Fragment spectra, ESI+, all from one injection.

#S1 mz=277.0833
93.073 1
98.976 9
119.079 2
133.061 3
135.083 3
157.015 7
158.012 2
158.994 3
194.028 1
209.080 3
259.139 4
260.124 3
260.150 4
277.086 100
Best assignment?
Tentative composition C16H14NaO3+. Another ion of the same compound would help confirm this. Observed at 0.5 min.

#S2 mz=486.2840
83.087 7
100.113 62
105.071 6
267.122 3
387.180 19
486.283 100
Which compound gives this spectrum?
Low-mass fragments fit 105.071 C8H9+, 100.113 C6H14N+. Tentative formulas, best first: C28H40NO6+ (78% of fragment height). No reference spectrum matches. Observed at 0.5 min.

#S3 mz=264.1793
55.021 16
59.052 16
73.030 8
113.060 89 C6H9O2+
117.091 10 C6H13O2+
131.071 14 C6H11O3+
139.076 23 C8H11O2+
157.085 14
189.112 4 C9H17O4+ (loss of C3H9NO)
229.141 12
247.155 100 C12H23O5+ (loss of NH3)
264.182 31 C12H26NO5+ (precursor)
Annotation?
Tentative composition C12H26NO5+. Observed at 0.5 min.

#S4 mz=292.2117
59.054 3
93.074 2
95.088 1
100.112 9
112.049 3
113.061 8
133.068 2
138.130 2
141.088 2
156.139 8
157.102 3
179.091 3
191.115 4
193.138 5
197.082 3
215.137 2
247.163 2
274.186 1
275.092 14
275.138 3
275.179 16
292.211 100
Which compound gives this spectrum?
Low-mass fragments fit 156.139 C9H18NO+, 100.112 C6H14N+. No confident formula. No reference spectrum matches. Observed at 0.5 min.

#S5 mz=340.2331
55.022 4
73.066 2
88.077 2
99.045 38 C5H7O2+
100.113 4
102.128 2
117.092 22
161.133 2 C12H17+
189.140 3
221.092 3
233.138 19
287.106 2
305.120 3
305.206 5
323.171 4
323.206 46 C15H31O7+ (loss of NH3)
323.245 3
340.235 100 C15H34NO7+ (precursor)
What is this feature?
C15H34NO7+; most likely C15H30O7 as [M+NH4]+. No structure assigned. Likely class: Carboxylic acids and derivatives. Observed at 0.5 min.
Chance of each structure for C15H30O7 [M+NH4]+: CCOCCOCCOCCC(=O)OCCOCCOCC (in silico) (0.20); not listed (0.80)

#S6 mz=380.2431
83.087 6
88.078 5
88.113 12 C5H14N+
100.113 46 C6H14N+
102.132 3
113.061 6 C6H9O2+
115.038 2
135.081 9 C9H11O+
146.119 5
195.120 9
235.065 8
256.966 4
264.278 2
279.083 2
281.105 2
281.140 11 C15H21O5+ (loss of C6H13N)
290.007 2
303.140 9
303.149 5
317.206 7
317.242 3
320.118 5
327.233 2
339.067 2
344.239 3
345.201 2
345.247 2
363.181 8
380.242 100 C21H34NO5+ (precursor)
What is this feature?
Tentative composition C21H34NO5+. Observed at 0.5 min.

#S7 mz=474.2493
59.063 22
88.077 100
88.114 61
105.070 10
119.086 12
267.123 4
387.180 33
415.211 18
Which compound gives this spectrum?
Low-mass fragments fit 119.086 C9H11+, 105.070 C8H9+. No confident formula. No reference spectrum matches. Observed at 0.5 min.

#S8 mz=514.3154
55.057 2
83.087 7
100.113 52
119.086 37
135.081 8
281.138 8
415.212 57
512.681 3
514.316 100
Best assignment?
Tentative formulas, best first: C30H44NO6+ (85% of fragment height). Under C30H44NO6+: main product ions: 415.212 C24H31O6+, 281.138 C15H21O5+, 135.081 C9H11O+, 119.086 C9H11+, 100.113 C6H14N+. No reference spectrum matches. Observed at 0.5 min.

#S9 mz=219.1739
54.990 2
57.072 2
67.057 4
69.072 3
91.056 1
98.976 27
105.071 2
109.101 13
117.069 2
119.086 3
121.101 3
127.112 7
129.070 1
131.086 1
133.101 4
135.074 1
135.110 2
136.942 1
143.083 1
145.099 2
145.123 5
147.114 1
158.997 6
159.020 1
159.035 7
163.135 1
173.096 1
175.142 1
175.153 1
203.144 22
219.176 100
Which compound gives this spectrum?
C15H23O+; most likely C15H22O as [M+H]+. No structure assigned. Observed at 0.5 min.

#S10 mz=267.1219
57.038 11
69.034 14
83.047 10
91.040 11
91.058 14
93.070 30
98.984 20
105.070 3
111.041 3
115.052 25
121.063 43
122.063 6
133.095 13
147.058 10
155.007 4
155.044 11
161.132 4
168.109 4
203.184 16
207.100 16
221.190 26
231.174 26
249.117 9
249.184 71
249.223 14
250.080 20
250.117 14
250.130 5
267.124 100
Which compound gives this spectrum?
Tentative composition C14H19O5+. A better scan would help confirm this. Much of the strong signal is not assigned to this ion. Observed at 0.5 min.

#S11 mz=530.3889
74.096 7
98.099 10
100.114 13
115.087 5
116.075 4
116.107 56
116.144 99
119.085 15 C9H11+
133.061 6
133.090 5
135.080 6 C9H11O+
177.110 5
341.117 16
415.205 10
415.251 11
415.265 7
417.213 13
469.140 4
469.341 4
470.151 21
512.200 6
513.101 6
513.347 6
513.375 19
530.390 100 C25H56NO10+ (precursor)
Identity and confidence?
Tentative composition C25H56NO10+. This spectrum alone may not be enough to confirm it. Observed at 0.5 min.

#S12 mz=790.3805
105.069 7 C8H9+
121.066 6
267.125 10 C14H19O5+
387.179 100 C22H27O6+
404.209 54 C22H30NO6+
790.378 22 C44H56NO12+ (precursor)
What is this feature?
Tentative composition C44H56NO12+. Another ion of the same compound would help confirm this. Observed at 0.5 min.

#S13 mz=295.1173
55.061 4
77.035 5
97.033 12
105.070 15 C8H9+
107.086 6 C8H11+
119.089 5
127.085 6
133.065 100 C9H9O+
147.117 5 C11H15+
149.023 24 C8H5O3+
151.077 5
179.141 6
193.118 10
212.145 7
222.116 4
249.226 10
277.061 5
277.101 7
277.115 8
277.140 5
277.216 67
295.119 92 C15H19O6+ (precursor)
What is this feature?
C15H19O6+; most likely C15H18O6 as [M+H]+. No structure assigned. A better scan would help confirm this. Observed at 0.6 min.

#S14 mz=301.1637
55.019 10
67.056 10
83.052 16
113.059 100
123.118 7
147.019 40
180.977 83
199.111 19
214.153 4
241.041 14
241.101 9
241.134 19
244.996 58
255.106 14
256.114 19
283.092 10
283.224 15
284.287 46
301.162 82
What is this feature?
Low-mass fragments fit 123.118 C9H15+, 55.019 C3H3O+. No confident formula. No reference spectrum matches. Observed at 0.6 min.

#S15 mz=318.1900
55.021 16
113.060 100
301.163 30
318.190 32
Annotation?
Tentative formulas, best first: C15H28NO6+ (51% of fragment height). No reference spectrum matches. Observed at 0.6 min.

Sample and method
Species: Homo sapiens
Clinical group: healthy control
Treatment: peak exercise
Method: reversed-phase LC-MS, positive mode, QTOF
Material: plasma
Data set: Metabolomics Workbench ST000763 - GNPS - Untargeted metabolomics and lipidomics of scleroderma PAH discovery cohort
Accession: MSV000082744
